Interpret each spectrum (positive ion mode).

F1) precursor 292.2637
51.021	1
55.018	1	C3H3O+
55.045	1
59.061	1
59.080	1
65.890	1
67.055	3	C5H7+
69.070	7	C5H9+
81.034	4	C5H5O+
83.049	2	C5H7O+
83.086	1	C6H11+
86.097	9	C5H12N+
93.070	2	C7H9+
95.049	3	C6H7O+
95.086	2	C7H11+
97.870	1
109.101	1	C8H13+
110.073	1
112.076	5	C6H10NO+
123.081	2	C8H11O+
143.885	1
148.822	1
184.889	19
205.820	1
207.175	3	C14H23O+ (C5H11N lost)
252.876	2
292.264	100	C19H34NO+ (precursor)
Call: Ion formula probably C19H34NO+. tR 404 s.

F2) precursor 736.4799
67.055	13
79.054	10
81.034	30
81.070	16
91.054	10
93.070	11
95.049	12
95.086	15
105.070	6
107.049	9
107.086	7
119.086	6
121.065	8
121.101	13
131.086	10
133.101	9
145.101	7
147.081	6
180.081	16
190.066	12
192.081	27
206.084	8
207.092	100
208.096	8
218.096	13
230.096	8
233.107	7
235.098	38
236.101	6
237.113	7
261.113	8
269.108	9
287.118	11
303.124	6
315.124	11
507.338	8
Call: By mass alone: 145.101 C11H13+, 133.101 C10H13+, 131.086 C10H11+, 121.101 C9H13+, 121.065 C8H9O+, 119.086 C9H11+, 107.086 C8H11+, 107.049 C7H7O+, 105.070 C8H9+, 95.086 C7H11+, 95.049 C6H7O+, 93.070 C7H9+, 91.054 C7H7+, 81.070 C6H9+, 81.034 C5H5O+, 79.054 C6H7+, 67.055 C5H7+. Formula: undetermined. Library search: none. tR 413 s.

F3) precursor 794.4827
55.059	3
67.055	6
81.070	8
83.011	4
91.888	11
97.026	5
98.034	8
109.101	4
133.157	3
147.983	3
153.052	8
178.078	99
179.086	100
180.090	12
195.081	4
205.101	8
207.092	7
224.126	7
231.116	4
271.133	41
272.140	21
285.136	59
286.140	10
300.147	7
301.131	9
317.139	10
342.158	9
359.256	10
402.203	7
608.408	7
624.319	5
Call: By mass alone: 81.070 C6H9+, 67.055 C5H7+. Formula: undetermined. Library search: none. tR 415 s.

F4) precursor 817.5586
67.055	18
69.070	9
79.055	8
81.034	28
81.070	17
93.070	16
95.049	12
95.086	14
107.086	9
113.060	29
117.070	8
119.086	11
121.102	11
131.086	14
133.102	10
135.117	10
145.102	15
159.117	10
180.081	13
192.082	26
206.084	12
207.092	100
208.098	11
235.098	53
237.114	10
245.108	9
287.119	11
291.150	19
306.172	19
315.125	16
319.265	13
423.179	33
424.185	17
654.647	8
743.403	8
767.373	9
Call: By mass alone: 159.117 C12H15+, 145.102 C11H13+, 135.117 C10H15+, 131.086 C10H11+, 121.102 C9H13+, 119.086 C9H11+, 117.070 C9H9+, 113.060 C6H9O2+, 107.086 C8H11+, 95.086 C7H11+, 95.049 C6H7O+, 93.070 C7H9+, 81.070 C6H9+, 81.034 C5H5O+, 79.055 C6H7+, 69.070 C5H9+, 67.055 C5H7+. Formula: undetermined. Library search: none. tR 415 s.

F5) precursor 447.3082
55.055	3	C4H7+
57.070	3	C4H9+
69.070	9	C5H9+
81.070	4	C6H9+
83.086	3	C6H11+
90.977	9
93.070	2	C7H9+
95.086	3	C7H11+
97.065	6	C6H9O+
97.101	4	C7H13+
98.984	4
99.044	3	C5H7O2+
109.065	3	C7H9O+
109.101	3	C8H13+
111.044	2	C6H7O2+
111.081	3	C7H11O+
113.060	3	C6H9O2+
123.081	3	C8H11O+
125.021	3	C4H6NaO3+
133.065	4	C9H9O+
149.096	7	C10H13O+
155.011	7
158.964	3
165.091	12	C10H13O2+
166.095	4
167.071	3	C9H11O3+
183.042	12
184.889	6
248.958	3
361.166	2
379.282	30	C21H40NaO4+ (C4H4O lost)
380.285	7
381.298	5	C21H42NaO4+ (C4H2O lost)
387.287	5	C23H40NaO3+ (C2H4O2 lost)
388.293	3
447.308	100	C25H44NaO5+ (precursor)
Call: Ion formula probably C25H44NaO5+. tR 420 s.

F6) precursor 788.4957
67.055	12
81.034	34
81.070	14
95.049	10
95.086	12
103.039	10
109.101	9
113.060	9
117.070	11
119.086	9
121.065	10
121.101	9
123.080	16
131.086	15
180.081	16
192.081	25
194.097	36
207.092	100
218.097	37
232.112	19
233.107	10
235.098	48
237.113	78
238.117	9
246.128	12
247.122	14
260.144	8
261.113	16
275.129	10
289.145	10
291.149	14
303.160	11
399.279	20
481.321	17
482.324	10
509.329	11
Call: By mass alone: 131.086 C10H11+, 123.080 C8H11O+, 121.101 C9H13+, 121.065 C8H9O+, 119.086 C9H11+, 117.070 C9H9+, 113.060 C6H9O2+, 109.101 C8H13+, 103.039 C4H7O3+, 95.086 C7H11+, 95.049 C6H7O+, 81.070 C6H9+, 81.034 C5H5O+, 67.055 C5H7+. Formula: undetermined. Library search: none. tR 422 s.

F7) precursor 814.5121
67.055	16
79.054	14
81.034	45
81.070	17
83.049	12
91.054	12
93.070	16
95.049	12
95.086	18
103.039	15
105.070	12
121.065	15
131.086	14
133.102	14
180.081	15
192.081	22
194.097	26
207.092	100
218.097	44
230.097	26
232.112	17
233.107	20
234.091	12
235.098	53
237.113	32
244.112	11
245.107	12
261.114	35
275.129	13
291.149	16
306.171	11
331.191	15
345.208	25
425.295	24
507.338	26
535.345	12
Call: By mass alone: 133.102 C10H13+, 131.086 C10H11+, 121.065 C8H9O+, 105.070 C8H9+, 103.039 C4H7O3+, 95.086 C7H11+, 95.049 C6H7O+, 93.070 C7H9+, 91.054 C7H7+, 83.049 C5H7O+, 81.070 C6H9+, 81.034 C5H5O+, 79.054 C6H7+, 67.055 C5H7+. Formula: undetermined. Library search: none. tR 424 s.

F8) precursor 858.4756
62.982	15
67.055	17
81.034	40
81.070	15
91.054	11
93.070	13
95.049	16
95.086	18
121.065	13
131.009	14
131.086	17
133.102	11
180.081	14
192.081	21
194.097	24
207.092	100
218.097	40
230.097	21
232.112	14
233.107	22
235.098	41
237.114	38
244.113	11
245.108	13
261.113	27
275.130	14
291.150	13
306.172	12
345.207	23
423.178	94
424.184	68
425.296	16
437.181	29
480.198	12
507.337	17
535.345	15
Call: By mass alone: 133.102 C10H13+, 131.086 C10H11+, 121.065 C8H9O+, 95.086 C7H11+, 95.049 C6H7O+, 93.070 C7H9+, 91.054 C7H7+, 81.070 C6H9+, 81.034 C5H5O+, 67.055 C5H7+. Formula: undetermined. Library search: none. tR 425 s.

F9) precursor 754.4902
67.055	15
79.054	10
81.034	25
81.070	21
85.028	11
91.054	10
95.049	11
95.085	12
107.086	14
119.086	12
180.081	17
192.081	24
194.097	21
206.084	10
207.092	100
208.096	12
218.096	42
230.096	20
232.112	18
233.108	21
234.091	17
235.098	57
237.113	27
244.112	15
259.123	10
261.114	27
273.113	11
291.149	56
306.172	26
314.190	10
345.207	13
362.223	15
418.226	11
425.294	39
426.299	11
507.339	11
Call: By mass alone: 119.086 C9H11+, 107.086 C8H11+, 95.085 C7H11+, 95.049 C6H7O+, 91.054 C7H7+, 85.028 C4H5O2+, 81.070 C6H9+, 81.034 C5H5O+, 79.054 C6H7+, 67.055 C5H7+. Formula: undetermined. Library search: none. tR 427 s.

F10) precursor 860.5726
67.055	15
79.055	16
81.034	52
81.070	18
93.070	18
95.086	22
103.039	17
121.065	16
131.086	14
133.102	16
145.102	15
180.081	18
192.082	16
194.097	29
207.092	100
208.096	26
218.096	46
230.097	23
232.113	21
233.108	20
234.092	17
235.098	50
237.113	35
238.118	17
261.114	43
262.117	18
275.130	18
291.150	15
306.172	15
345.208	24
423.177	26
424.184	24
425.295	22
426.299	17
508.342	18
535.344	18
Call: By mass alone: 145.102 C11H13+, 133.102 C10H13+, 131.086 C10H11+, 121.065 C8H9O+, 103.039 C4H7O3+, 95.086 C7H11+, 93.070 C7H9+, 81.070 C6H9+, 81.034 C5H5O+, 79.055 C6H7+, 67.055 C5H7+. Formula: undetermined. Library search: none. tR 428 s.

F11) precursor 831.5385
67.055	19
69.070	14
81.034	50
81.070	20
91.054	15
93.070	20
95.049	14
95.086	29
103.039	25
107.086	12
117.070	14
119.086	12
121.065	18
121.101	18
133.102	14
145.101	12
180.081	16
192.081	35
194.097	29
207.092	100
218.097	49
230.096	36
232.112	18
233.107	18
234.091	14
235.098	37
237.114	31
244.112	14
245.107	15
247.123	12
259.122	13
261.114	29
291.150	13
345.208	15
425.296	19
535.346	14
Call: By mass alone: 145.101 C11H13+, 133.102 C10H13+, 121.101 C9H13+, 121.065 C8H9O+, 119.086 C9H11+, 117.070 C9H9+, 107.086 C8H11+, 103.039 C4H7O3+, 95.086 C7H11+, 95.049 C6H7O+, 93.070 C7H9+, 91.054 C7H7+, 81.070 C6H9+, 81.034 C5H5O+, 69.070 C5H9+, 67.055 C5H7+. Formula: undetermined. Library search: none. tR 428 s.

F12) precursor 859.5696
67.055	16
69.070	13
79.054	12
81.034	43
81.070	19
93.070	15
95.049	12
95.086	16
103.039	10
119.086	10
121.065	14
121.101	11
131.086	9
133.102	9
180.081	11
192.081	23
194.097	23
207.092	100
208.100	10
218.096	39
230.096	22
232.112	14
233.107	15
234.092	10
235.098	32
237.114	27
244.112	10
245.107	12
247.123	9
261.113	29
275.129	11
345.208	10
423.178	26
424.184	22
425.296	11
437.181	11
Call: By mass alone: 133.102 C10H13+, 131.086 C10H11+, 121.101 C9H13+, 121.065 C8H9O+, 119.086 C9H11+, 103.039 C4H7O3+, 95.086 C7H11+, 95.049 C6H7O+, 93.070 C7H9+, 81.070 C6H9+, 81.034 C5H5O+, 79.054 C6H7+, 69.070 C5H9+, 67.055 C5H7+. Formula: undetermined. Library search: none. tR 429 s.

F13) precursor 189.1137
66.034	12	C4H4N+
67.029	29	C3H3N2+
80.050	15	C5H6N+
81.045	7	C4H5N2+
83.061	5	C4H7N2+
97.076	6	C5H9N2+ (C5H4N2 lost)
106.053	5
106.905	26
107.060	58	C6H7N2+ (C4H6N2 lost)
107.086	5	C8H11+ (C2H2N4 lost)
108.056	17	C5H6N3+ (C5H7N lost)
108.904	17
110.071	7	C5H8N3+ (C5H5N lost)
118.950	8
120.965	5
121.973	10
122.072	16	C6H8N3+ (C4H5N lost)
124.087	14	C6H10N3+ (C4H3N lost)
132.988	7
134.072	6	C7H8N3+ (C3H5N lost)
136.088	6	C7H10N3+ (C3H3N lost)
146.072	5	C8H8N3+ (C2H5N lost)
147.067	13	C7H7N4+ (C3H6 lost)
147.080	8
147.931	14
148.075	13	C7H8N4+•
148.087	100	C8H10N3+ (C2H3N lost)
148.996	5
149.082	98	C7H9N4+ (C3H4 lost)
149.931	10
150.090	21	C7H10N4+•
161.082	5	C8H9N4+ (C2H4 lost)
163.098	9	C8H11N4+ (C2H2 lost)
167.007	9
173.082	20	C9H9N4+ (CH4 lost)
189.114	66	C10H13N4+ (precursor)
Call: Ion formula probably C10H13N4+. tR 430 s.

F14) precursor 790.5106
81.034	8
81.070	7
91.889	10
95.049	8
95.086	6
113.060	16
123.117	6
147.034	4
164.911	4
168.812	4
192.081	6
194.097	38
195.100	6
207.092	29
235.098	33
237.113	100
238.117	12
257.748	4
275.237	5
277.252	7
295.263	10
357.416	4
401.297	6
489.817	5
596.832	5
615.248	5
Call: By mass alone: 123.117 C9H15+, 113.060 C6H9O2+, 95.086 C7H11+, 95.049 C6H7O+, 81.070 C6H9+, 81.034 C5H5O+. Formula: undetermined. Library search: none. tR 437 s.

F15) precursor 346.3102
55.018	1	C3H3O+
55.055	4	C4H7+
57.070	2	C4H9+
67.055	8	C5H7+
69.070	6	C5H9+
79.054	1	C6H7+
81.034	6	C5H5O+
81.070	6	C6H9+
83.086	2	C6H11+
84.081	3	C5H10N+
86.097	12	C5H12N+
89.060	1
90.977	10
91.887	2
91.889	4
93.070	4	C7H9+
95.049	2	C6H7O+
95.086	7	C7H11+
97.065	3	C6H9O+
99.044	3
101.060	2
107.086	3	C8H11+
109.065	2	C7H9O+
109.101	4	C8H13+
111.080	2	C7H11O+
112.076	12	C6H10NO+
113.060	2
121.101	3	C9H13+
123.080	3	C8H11O+
123.117	2	C9H15+
135.117	2	C10H15+
137.133	1	C10H17+
158.964	3
169.086	3
308.215	1
346.310	100	C23H40NO+ (precursor)
Call: Ion C23H40NO+, likely [M+H]+ of C23H39NO; structure open. Likely class: Piperidines. tR 438 s.

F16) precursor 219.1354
59.061	12	C2H7N2+
68.050	9	C4H6N+
70.065	11	C4H8N+
82.945	86
85.076	11	C4H9N2+
90.977	39
95.060	15	C5H7N2+
97.076	13	C5H9N2+
98.071	10	C4H8N3+
109.076	17	C6H9N2+
110.071	42	C5H8N3+
111.067	8	C4H7N4+
111.092	16	C6H11N2+
112.087	29	C5H10N3+
122.072	16	C6H8N3+ (C4H7N3 lost)
134.072	15	C7H8N3+ (C3H7N3 lost)
136.087	47	C7H10N3+ (C3H5N3 lost)
137.083	82	C6H9N4+ (C4H6N2 lost)
138.103	28	C7H12N3+ (C3H3N3 lost)
149.082	13	C7H9N4+ (C3H6N2 lost)
150.103	16	C8H12N3+ (C2H3N3 lost)
151.098	12	C7H11N4+ (C3H4N2 lost)
155.082	8
161.082	40	C8H9N4+ (C2H6N2 lost)
162.103	17	C9H12N3+ (CH3N3 lost)
163.098	12	C8H11N4+ (C2H4N2 lost)
175.098	15	C9H11N4+ (CH4N2 lost)
176.093	14	C8H10N5+ (C2H5N lost)
177.077	11
177.114	31
178.109	88	C8H12N5+ (C2H3N lost)
179.093	100
179.129	14	C9H15N4+ (CN2 lost)
202.109	25	C10H12N5+ (NH3 lost)
203.130	11
219.136	57	C10H15N6+ (precursor)
Call: Composition C10H15N6+; not identified further. This scan alone may not settle the call. tR 443 s.

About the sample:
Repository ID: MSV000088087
